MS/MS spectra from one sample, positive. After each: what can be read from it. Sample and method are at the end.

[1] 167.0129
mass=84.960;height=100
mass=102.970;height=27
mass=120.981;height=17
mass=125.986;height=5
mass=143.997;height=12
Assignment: Reads as inorganic or metal-containing ion. RT 9.6 min.

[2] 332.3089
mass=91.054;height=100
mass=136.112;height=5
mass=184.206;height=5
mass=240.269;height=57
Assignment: By mass alone: 91.054 C7H7+. RT 9.7 min.

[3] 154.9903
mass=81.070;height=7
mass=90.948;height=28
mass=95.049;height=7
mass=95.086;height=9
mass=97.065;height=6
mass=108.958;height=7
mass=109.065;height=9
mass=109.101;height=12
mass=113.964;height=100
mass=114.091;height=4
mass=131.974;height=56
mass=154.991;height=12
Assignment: Likely iron adduct ion: FeC4H7N2O+. RT 9.7 min.

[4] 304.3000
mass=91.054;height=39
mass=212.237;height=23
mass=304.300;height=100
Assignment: [M]+ of C21H38N; probably Benzododecinium, CCCCCCCCCCCC[N+](C)(C)Cc1ccccc1 or a near isomer. Class: Benzene and substituted derivatives. RT 9.7 min.
Peak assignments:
  91.054 = C7H7+
  212.237 = C14H30N+ loss of C7H8
  304.300 = C21H38N+ (precursor)
Structure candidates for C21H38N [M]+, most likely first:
  Benzododecinium, CCCCCCCCCCCC[N+](C)(C)Cc1ccccc1 0.70
  something else 0.30

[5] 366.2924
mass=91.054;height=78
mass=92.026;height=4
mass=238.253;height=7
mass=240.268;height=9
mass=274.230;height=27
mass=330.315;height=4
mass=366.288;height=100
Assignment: Tentative formulas, best first: C23H41ClN+ (77% of fragment height). By mass alone: 91.054 C7H7+. RT 9.7 min.

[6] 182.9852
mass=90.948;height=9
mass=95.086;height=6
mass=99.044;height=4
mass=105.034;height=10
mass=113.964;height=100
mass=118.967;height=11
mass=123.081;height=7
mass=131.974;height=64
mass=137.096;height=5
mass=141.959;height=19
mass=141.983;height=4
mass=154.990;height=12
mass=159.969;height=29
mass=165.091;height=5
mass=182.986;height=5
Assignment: Reads as inorganic or metal-containing ion. This scan alone may not settle the call. RT 9.7 min.

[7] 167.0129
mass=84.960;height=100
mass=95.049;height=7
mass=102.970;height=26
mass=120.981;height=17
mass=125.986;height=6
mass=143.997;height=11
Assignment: Reads as inorganic or metal-containing ion. RT 9.7 min.

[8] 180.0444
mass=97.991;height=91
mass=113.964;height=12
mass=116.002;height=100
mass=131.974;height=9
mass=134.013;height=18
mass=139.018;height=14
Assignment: Likely calcium adduct ion: CaC6H10N3O+. RT 9.7 min.

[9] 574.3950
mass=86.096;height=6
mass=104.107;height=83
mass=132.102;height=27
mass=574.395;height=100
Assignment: Tentative formulas, best first: C30H56NO9+ (82% of fragment height). Assuming C30H56NO9+: main product ions: 132.102 C6H14NO2+, 104.107 C5H14NO+, 86.096 C5H12N+. RT 9.8 min.

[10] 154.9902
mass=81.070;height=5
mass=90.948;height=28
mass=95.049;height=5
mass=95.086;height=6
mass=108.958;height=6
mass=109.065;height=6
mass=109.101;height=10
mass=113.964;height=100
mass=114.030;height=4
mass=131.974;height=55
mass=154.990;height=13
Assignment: Likely iron adduct ion: FeC4H7N2O+. RT 9.8 min.

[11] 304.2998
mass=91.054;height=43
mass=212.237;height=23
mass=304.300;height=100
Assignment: Likely formula C21H38N ([M]+, ion C21H38N+). Class: Benzene and substituted derivatives. RT 9.8 min.
Peak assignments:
  91.054 = C7H7+
  212.237 = C14H30N+ loss of C7H8
  304.300 = C21H38N+ (precursor)
Structure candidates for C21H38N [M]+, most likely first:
  Benzododecinium, CCCCCCCCCCCC[N+](C)(C)Cc1ccccc1 0.30
  benzyl-dodecan-2-yl-dimethylazanium, CCCCCCCCCCC(C)[N+](C)(C)Cc1ccccc1 0.05
  something else 0.65

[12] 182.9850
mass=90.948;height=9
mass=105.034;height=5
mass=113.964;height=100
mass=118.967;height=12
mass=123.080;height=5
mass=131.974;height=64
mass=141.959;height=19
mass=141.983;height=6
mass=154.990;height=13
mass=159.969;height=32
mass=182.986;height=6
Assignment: Reads as inorganic or metal-containing ion. This scan alone may not settle the call. RT 9.8 min.

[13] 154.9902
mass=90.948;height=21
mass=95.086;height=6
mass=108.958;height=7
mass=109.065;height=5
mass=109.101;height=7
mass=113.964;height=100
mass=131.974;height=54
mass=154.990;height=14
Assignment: Likely iron adduct ion: FeC4H7N2O+. RT 9.9 min.

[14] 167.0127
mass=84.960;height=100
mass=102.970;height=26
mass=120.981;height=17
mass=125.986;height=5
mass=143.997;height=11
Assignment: Reads as inorganic or metal-containing ion. RT 9.9 min.

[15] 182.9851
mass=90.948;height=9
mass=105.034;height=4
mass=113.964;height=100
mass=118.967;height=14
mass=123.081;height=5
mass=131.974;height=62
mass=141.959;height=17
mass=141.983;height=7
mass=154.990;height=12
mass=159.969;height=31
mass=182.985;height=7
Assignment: Reads as inorganic or metal-containing ion. This scan alone may not settle the call. RT 9.9 min.

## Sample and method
Instrument: Q Exactive
Run type: blank
Data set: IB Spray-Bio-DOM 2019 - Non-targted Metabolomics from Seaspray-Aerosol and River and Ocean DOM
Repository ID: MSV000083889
